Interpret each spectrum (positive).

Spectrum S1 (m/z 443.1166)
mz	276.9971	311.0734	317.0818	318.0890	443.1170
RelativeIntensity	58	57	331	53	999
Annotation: Best ion formula, uncertain: C17H24NaO12+. A better scan would help confirm this. Observed at 0.6 min.

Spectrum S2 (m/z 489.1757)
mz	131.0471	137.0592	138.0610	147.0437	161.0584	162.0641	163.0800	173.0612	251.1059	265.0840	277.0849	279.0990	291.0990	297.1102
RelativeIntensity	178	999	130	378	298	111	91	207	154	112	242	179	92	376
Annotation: Ion formula C25H29O10+; adduct and structure open. A better scan would help confirm this. Observed at 3.2 min.
Fragment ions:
  137.0592 = C8H9O2+
  147.0437 = C9H7O2+
  161.0584 = C10H9O2+
  251.1059 = C17H15O2+
  277.0849 = C18H13O3+
  297.1102 = C18H17O4+

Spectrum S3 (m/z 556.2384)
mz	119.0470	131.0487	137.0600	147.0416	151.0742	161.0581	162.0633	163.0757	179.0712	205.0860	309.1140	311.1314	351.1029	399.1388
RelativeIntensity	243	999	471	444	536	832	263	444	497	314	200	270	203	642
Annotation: Ion formula C26H38NO12+; adduct and structure open. This ion alone may not settle the call. Observed at 3.3 min.

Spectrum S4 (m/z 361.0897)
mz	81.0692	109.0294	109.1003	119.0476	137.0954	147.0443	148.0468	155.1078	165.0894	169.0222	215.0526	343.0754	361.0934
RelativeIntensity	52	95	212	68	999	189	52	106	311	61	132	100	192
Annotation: Best ion formula, uncertain: C16H18NaO8+. This ion alone may not settle the call. Observed at 3.4 min.
Fragment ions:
  81.0692 = C6H9+
  109.1003 = C8H13+
  137.0954 = C9H13O+
  147.0443 = C9H7O2+
  215.0526 = C7H12NaO6+

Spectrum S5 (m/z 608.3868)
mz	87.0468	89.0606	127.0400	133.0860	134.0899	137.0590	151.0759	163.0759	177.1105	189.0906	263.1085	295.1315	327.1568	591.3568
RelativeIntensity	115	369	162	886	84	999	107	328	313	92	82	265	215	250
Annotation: [M+NH4]+ of C26H54O14, probably HO-PEG13-OH, OCCOCCOCCOCCOCCOCCOCCOCCOCCOCCOCCOCCOCCO. Likely class: Organooxygen compounds. Observed at 3.9 min.
Fragment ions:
  133.0860 = C6H13O3+ from *CCOCCOCCO
  137.0590 = C8H9O2+
  151.0759 = C9H11O2+
  163.0759 = C10H11O2+
  189.0906 = C12H13O2+
  295.1315 = C19H19O3+
  591.3568 = C26H55O14+
Possible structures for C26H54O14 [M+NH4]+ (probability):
  0.76 HO-PEG13-OH, OCCOCCOCCOCCOCCOCCOCCOCCOCCOCCOCCOCCOCCO
  0.24 other

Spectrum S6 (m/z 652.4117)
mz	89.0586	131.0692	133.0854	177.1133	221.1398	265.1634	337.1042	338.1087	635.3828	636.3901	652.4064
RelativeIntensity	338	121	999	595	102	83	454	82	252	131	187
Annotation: [M+NH4]+ of C28H58O15; best candidate, uncertain: HO-PEG14-OH, OCCOCCOCCOCCOCCOCCOCCOCCOCCOCCOCCOCCOCCOCCO. Observed at 4.0 min.
Fragment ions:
  89.0586 = C4H9O2+
  131.0692 = C6H11O3+
  133.0854 = C6H13O3+
  221.1398 = C13H19NO2+•
  265.1634 = C12H25O6+
  635.3828 = C28H59O15+
  652.4064 = precursor
Possible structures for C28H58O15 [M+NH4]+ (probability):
  0.60 HO-PEG14-OH, OCCOCCOCCOCCOCCOCCOCCOCCOCCOCCOCCOCCOCCOCCO
  0.40 other

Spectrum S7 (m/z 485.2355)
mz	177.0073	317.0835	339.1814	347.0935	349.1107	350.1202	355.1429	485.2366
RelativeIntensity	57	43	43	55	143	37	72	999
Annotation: Likely formula C22H38O10 ([M+Na]+, ion C22H38NaO10+). Observed at 4.7 min.
Fragment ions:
  317.0835 = C11H18NaO9+
  347.0935 = C12H20NaO10+
  350.1202 = C14H22O10+•
  485.2366 = precursor
Possible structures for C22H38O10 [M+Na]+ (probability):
  0.17 Linalool-3-Rutinoside, C=CC(C)(CCC=C(C)C)OC1OC(COC2OC(C)C(O)C(O)C2O)C(O)C(O)C1O
  0.15 Neryl rhamnosyl-glucoside, CC(C)=CCCC(C)=CCOC1OC(COC2OC(C)C(O)C(O)C2O)C(O)C(O)C1O
  0.05 CC1=CCC(C(C)(C)OC2OC(COC3OC(C)C(O)C(O)C3O)C(O)C(O)C2O)CC1
  0.03 C=CC(C)(CCC=C(C)C)OC1OC(CO)C(O)C(O)C1OC1OC(C)C(O)C(O)C1O
  0.60 other

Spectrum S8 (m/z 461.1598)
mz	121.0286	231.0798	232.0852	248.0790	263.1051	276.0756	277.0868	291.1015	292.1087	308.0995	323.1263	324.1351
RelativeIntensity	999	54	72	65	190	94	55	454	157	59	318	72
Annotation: Likely formula C27H24O7 ([M+H]+, ion C27H25O7+). Observed at 5.6 min.
Fragment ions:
  121.0286 = C7H5O2+
  231.0798 = C17H11O+
  263.1051 = C18H15O2+
  277.0868 = C18H13O3+
  291.1015 = C19H15O3+
  292.1087 = C19H16O3+•
  323.1263 = C20H19O4+

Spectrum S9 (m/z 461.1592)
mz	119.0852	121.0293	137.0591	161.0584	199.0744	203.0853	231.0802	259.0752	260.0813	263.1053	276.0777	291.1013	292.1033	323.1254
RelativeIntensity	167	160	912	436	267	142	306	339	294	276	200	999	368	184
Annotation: Likely formula C27H24O7 ([M+H]+, ion C27H25O7+). Observed at 6.4 min.
Fragment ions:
  119.0852 = C9H11+
  137.0591 = C8H9O2+
  161.0584 = C10H9O2+
  199.0744 = C13H11O2+
  203.0853 = C16H11+
  231.0802 = C17H11O+
  259.0752 = C18H11O2+
  263.1053 = C18H15O2+
  276.0777 = C18H12O3+•
  291.1013 = C19H15O3+

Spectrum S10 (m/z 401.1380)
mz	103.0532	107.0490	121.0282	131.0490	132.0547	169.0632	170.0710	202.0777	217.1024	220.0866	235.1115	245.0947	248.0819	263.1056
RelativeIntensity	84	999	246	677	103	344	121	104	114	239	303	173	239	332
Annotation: Best ion formula, uncertain: C25H21O5+. Observed at 6.4 min.
Fragment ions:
  103.0532 = C8H7+
  107.0490 = C7H7O+
  121.0282 = C7H5O2+
  131.0490 = C9H7O+
  202.0777 = C16H10+•
  235.1115 = C17H15O+
  245.0947 = C18H13O+
  248.0819 = C17H12O2+•
  263.1056 = C18H15O2+

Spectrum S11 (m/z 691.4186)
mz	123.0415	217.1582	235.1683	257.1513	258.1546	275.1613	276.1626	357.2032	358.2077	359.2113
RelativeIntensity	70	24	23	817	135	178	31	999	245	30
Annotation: Best ion formula, uncertain: C40H60NaO8+. Observed at 7.1 min.
Fragment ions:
  123.0415 = C5H8NaO2+
  257.1513 = C15H22NaO2+
  275.1613 = C15H24NaO3+
  357.2032 = C20H30NaO4+

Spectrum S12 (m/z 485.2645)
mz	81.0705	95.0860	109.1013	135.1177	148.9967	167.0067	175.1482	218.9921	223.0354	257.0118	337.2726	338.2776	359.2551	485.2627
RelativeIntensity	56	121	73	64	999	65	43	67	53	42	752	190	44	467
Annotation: Tentatively CCCCCC=CCC=CCCCCCCCC(=O)OCC(O)COP(=O)(O)OCC or a related isomer (C23H43O7P, [M+Na]+). Observed at 7.5 min.
Fragment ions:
  81.0705 = C6H9+
  95.0860 = C7H11+
  109.1013 = C8H13+
  148.9967 = C2H7NaO4P+
  167.0067 = C2H9NaO5P+
  175.1482 = C13H19+
  337.2726 = C21H37O3+
  359.2551 = C21H36NaO3+
  485.2627 = precursor
Possible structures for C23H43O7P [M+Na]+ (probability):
  0.35 CCCCCC=CCC=CCCCCCCCC(=O)OCC(O)COP(=O)(O)OCC
  0.07 CCCCCC=CCC=CCCCCCCCC(=O)OCC(O)COP(=O)(OC)OC (in silico)
  0.58 other

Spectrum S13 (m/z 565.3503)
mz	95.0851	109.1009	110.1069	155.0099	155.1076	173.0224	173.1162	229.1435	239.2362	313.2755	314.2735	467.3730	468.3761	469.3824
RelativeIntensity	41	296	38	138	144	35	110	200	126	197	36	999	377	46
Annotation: Probably PA 25:1;O, C28H53O9P, as [M+H]+. Observed at 8.7 min.
Fragment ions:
  95.0851 = C7H11+
  109.1009 = C8H13+
  155.0099 = C3H8O5P+
  173.1162 = C9H17O3+
  229.1435 = C12H21O4+
  239.2362 = C16H31O+
  467.3730 = C28H51O5+

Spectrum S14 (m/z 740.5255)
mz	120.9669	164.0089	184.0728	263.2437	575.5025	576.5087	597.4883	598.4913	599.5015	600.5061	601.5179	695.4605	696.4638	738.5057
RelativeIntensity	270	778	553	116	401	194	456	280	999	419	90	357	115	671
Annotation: Best ion formula, uncertain: C41H75NO8P+. Observed at 8.9 min.
Fragment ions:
  184.0728 = C5H15NO4P+
  575.5025 = C37H67O4+
  597.4883 = C39H65O4+
  599.5015 = C39H67O4+
  601.5179 = C39H69O4+
  695.4605 = C39H68O8P+

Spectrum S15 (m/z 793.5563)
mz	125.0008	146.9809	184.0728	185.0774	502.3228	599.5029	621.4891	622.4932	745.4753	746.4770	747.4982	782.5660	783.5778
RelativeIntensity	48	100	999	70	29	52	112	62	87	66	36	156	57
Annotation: Probably PE 40:6, C45H78NO8P, as [M+H]+. What was isolated is the M+1 isotope of that ion. Observed at 9.1 min.

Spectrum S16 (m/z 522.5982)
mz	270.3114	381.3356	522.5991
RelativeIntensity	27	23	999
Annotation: Best ion formula, uncertain: C36H76N+. A better scan would help confirm this. Observed at 9.1 min.

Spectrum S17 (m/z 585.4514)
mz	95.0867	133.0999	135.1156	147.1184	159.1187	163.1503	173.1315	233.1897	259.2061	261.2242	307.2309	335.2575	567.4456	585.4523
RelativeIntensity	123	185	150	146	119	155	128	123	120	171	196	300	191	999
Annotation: Best ion formula, uncertain: C37H61O5+. The call may need more than this one scan. Observed at 9.8 min.

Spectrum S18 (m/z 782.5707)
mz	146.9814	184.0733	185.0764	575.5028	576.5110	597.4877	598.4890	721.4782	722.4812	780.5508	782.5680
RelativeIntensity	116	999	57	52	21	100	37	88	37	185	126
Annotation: Best ion formula, uncertain: C44H81NO8P+. Observed at 10.4 min.
Fragment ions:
  184.0733 = C5H15NO4P+
  575.5028 = C37H67O4+
  597.4877 = C39H65O4+
  782.5680 = precursor

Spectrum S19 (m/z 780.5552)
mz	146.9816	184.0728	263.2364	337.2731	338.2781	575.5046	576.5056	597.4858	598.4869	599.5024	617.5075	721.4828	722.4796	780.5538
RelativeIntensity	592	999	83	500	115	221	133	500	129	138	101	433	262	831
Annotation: Best ion formula, uncertain: C42H80NNaO8P+. Likely class: Glycerophospholipids. Observed at 10.8 min.
Fragment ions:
  146.9816 = C2H5NaO4P+
  263.2364 = C18H31O+
  337.2731 = C21H37O3+
  780.5538 = precursor

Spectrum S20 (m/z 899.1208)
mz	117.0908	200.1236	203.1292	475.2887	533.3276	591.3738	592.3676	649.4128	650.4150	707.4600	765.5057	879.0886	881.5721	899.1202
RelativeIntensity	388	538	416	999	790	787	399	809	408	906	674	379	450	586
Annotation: Small ions: 117.0908 C6H13O2+. Observed at 11.1 min.

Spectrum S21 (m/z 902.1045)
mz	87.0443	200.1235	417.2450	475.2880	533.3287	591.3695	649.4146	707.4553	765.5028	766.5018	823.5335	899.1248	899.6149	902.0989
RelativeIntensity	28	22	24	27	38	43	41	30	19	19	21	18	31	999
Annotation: Small ions: 87.0443 C4H7O2+. Observed at 11.2 min.

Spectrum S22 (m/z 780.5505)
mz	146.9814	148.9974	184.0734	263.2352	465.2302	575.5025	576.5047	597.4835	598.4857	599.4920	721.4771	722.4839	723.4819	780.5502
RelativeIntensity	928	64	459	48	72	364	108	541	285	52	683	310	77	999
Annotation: A weak lead: PC 34:2, C42H80NO8P, [M+Na]+. Observed at 11.5 min.
Fragment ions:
  146.9814 = C2H5NaO4P+
  148.9974 = C2H7NaO4P+
  721.4771 = C39H71NaO8P+
  722.4839 = C39H72NaO8P+•
  780.5502 = precursor

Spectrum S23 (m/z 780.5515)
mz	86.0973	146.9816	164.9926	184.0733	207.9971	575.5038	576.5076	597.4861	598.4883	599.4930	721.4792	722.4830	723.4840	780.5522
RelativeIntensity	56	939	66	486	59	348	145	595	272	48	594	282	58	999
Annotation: A weak lead: PC 34:2, C42H80NO8P, [M+Na]+. Observed at 13.2 min.
Fragment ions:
  86.0973 = C5H12N+
  146.9816 = C2H5NaO4P+
  164.9926 = C2H7NaO5P+
  207.9971 = C3H8NNaO6P+
  575.5038 = C37H67O4+
  721.4792 = C39H71NaO8P+
  780.5522 = precursor

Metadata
Source given for the study: food metagenome
Mass spectrometer: maXis
Preparation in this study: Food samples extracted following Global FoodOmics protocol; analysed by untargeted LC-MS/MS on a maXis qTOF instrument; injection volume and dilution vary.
Material: carrot, raw
Method: dilution 1x
Study: GFOP - subsets - Qemistree
MassIVE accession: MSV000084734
